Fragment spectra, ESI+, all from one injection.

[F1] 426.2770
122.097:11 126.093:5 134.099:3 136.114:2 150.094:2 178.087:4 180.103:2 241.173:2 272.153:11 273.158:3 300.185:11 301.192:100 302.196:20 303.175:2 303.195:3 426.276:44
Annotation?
Ion formula probably C25H36N3O3+. Confidence 0.69. Retention time: 265 s.
Peaks:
  122.097 = C8H12N+
  126.093 = C7H12NO+
  301.192 = C18H25N2O2+
  426.276 = C25H36N3O3+ precursor

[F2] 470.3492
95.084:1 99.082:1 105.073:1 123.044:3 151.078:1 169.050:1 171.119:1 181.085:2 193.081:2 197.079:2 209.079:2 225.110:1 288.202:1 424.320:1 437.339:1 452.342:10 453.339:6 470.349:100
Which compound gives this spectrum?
Ion formula probably C26H48NO6+. This scan alone may not settle the call. Confidence 0.81. Retention time: 267 s.
Peaks:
  99.082 = C6H11O+
  151.078 = C9H11O2+
  169.050 = C8H9O4+
  171.119 = C13H15+
  181.085 = C10H13O3+
  452.342 = C26H46NO5+
  470.349 = C26H48NO6+ precursor

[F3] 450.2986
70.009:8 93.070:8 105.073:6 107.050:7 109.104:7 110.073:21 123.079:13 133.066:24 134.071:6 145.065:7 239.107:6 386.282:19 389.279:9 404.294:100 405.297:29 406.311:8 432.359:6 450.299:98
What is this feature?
Ion formula probably C24H40N3O5+. This scan alone may not settle the call. Confidence 0.84. Retention time: 267 s.
Peaks:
  93.070 = C7H9+
  107.050 = C7H7O+
  123.079 = C3H11N2O3+
  133.066 = C9H9O+
  145.065 = C10H9O+
  386.282 = C23H36N3O2+
  389.279 = C23H37N2O3+
  404.294 = C23H38N3O3+
  406.311 = C23H40N3O3+
  450.299 = C24H40N3O5+ precursor

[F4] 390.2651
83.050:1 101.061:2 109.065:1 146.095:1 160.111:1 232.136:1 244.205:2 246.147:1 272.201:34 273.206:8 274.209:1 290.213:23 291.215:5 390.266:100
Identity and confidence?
Ion C23H36NO4+, likely [M+H]+ of C23H35NO4; structure open. Confidence 0.80. Retention time: 268 s.
Peaks:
  101.061 = C5H9O2+
  272.201 = C18H26NO+
  290.213 = C18H28NO2+
  390.266 = C23H36NO4+ precursor

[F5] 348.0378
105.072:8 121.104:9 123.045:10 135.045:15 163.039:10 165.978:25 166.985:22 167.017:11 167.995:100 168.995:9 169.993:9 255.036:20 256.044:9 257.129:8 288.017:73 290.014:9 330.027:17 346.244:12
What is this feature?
Ion C16H14NO4S2+, likely [M+H]+ of C16H13NO4S2; structure open. Likely class: Benzothiazoles. Confidence 0.88. Retention time: 269 s.
Peaks:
  105.072 = C8H9+
  135.045 = C8H7O2+
  163.039 = C9H7O3+
  165.978 = C7H4NS2+
  166.985 = C4H7O3S2+
  167.017 = C8H7O2S+
  167.995 = C7H6NS2+
  168.995 = C7H5O3S+
  169.993 = C6H4NO3S+
  256.044 = C14H10NO2S+
  288.017 = C14H10NO2S2+
  330.027 = C16H12NO3S2+

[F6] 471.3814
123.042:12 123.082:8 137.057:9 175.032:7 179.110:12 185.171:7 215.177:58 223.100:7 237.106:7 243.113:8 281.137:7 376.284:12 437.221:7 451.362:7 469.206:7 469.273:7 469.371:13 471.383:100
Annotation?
Candidate ion formulas, none certain: C26H51N2O5+ (65% of fragment height). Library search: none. Retention time: 274 s.

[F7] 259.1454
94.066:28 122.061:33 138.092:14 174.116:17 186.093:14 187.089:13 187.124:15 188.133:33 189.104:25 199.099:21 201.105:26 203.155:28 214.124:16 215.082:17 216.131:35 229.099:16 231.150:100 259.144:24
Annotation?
Ion formula probably C15H19N2O2+. Confidence 0.69. Retention time: 276 s.
Peaks:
  94.066 = C6H8N+
  122.061 = C7H8NO+
  138.092 = C8H12NO+
  186.093 = C12H12NO+
  187.089 = C11H11N2O+
  187.124 = C12H15N2+
  189.104 = C11H13N2O+
  201.105 = C12H13N2O+
  203.155 = C13H19N2+
  214.124 = C14H16NO+
  215.082 = C12H11N2O2+
  229.099 = C13H13N2O2+
  231.150 = C14H19N2O+
  259.144 = C15H19N2O2+ precursor

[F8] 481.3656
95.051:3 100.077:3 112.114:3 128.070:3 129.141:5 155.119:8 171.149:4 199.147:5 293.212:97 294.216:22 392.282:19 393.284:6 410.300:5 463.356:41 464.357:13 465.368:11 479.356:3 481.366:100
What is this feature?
Ion formula probably C27H49N2O5+. Confidence 0.73. Retention time: 281 s.
Peaks:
  155.119 = C8H15N2O+
  171.149 = C9H19N2O+
  199.147 = C10H19N2O2+
  293.212 = C18H29O3+
  392.282 = C23H38NO4+
  463.356 = C27H47N2O4+
  481.366 = C27H49N2O5+ precursor

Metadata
Sample origin: Ceratotherium simum simum
Acquired on: maXis
Preparation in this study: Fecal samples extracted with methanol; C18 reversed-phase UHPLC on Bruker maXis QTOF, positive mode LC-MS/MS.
Material: feces
Method: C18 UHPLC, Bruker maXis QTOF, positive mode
Extract: methanol
Project: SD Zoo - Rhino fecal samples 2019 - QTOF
Tags: rhino, transition, fecal metabolome
Repository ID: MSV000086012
